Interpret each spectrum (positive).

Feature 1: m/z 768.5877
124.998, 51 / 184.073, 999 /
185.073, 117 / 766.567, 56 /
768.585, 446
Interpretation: Ion C44H83NO7P+, likely [M+H]+ of C44H82NO7P; structure open. Confidence 0.83. Retention time: 8.1 min.

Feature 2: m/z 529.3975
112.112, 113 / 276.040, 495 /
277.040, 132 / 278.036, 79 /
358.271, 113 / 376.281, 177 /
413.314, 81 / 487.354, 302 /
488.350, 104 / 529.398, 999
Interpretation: Composition C32H53N2O4+; not identified further. Retention time: 3.7 min.

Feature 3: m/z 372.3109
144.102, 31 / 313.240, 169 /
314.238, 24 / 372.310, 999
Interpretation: Composition C21H42NO4+; not identified further. A better scan would help confirm this. Retention time: 7.4 min.

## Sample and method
Species: Homo sapiens
Instrument: maXis
Clinical group: cystic fibrosis
Extract: ethyl acetate:methanol:water 2:2:1
Material: lung tissue
Study: Cystic Fibrosis Human lung tissue
